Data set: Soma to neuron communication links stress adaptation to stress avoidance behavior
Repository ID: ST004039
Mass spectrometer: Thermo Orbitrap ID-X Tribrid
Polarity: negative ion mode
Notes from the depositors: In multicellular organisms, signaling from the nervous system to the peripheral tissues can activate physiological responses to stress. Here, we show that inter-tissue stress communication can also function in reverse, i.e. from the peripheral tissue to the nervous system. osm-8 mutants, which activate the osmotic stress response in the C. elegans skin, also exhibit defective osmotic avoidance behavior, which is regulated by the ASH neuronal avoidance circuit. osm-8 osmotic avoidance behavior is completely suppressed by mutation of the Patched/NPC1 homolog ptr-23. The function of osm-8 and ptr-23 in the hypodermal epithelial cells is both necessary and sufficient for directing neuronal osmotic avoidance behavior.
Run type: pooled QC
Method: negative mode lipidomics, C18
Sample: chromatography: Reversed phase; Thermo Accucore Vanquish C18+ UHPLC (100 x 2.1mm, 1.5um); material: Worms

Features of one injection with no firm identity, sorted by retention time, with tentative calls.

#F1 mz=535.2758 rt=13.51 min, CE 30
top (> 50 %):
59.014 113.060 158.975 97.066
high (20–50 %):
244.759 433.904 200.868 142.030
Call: Ion formula probably C25H43O12-. Another ion of the same compound would help confirm this. Some main peaks are unassigned, so the spectrum may be mixed. The spectrum may be mixed.

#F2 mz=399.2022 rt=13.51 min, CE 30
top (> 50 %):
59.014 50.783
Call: The ion is C20H31O8-. This scan alone may not settle the call. The spectrum may be mixed.

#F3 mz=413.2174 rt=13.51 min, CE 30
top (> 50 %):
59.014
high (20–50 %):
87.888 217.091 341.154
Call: Ion formula probably C21H33O8-. The spectrum may be mixed.

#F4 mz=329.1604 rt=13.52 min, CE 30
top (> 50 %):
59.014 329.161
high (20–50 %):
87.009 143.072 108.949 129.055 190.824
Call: Ion formula probably C16H25O7-. This scan alone may not settle the call.

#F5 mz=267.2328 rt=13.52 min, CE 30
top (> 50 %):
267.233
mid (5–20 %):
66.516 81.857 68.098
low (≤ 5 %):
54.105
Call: The ion is C17H31O2-. Possibly formed in the source.

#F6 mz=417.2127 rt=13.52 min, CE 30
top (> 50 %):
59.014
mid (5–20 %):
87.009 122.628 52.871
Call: The ion is C20H33O9-. The spectrum may be mixed.

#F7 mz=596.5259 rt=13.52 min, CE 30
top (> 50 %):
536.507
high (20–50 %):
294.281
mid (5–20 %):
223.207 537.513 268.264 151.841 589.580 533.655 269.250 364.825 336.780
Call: The ion is C36H70NO5-.

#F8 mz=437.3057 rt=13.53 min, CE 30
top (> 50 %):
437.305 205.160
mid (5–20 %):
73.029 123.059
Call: Tentatively (2,4-ditert-butylphenyl) 3,5-ditert-butyl-4-hydroxybenzoate, CC(C)(C)c1ccc(OC(=O)c2cc(C(C)(C)C)c(O)c(C(C)(C)C)c2)c(C(C)(C)C)c1 (C29H42O3, [M-H]-).
Chance of each structure for C29H42O3 [M-H]-: (2,4-ditert-butylphenyl) 3,5-ditert-butyl-4-hydroxybenzoate, CC(C)(C)c1ccc(OC(=O)c2cc(C(C)(C)C)c(O)c(C(C)(C)C)c2)c(C(C)(C)C)c1, p=0.63 | (2,4-dibutylphenyl) 3,5-dibutyl-4-hydroxybenzoate, CCCCc1ccc(OC(=O)c2cc(CCCC)c(O)c(CCCC)c2)c(CCCC)c1, p=0.05 | not listed, p=0.32
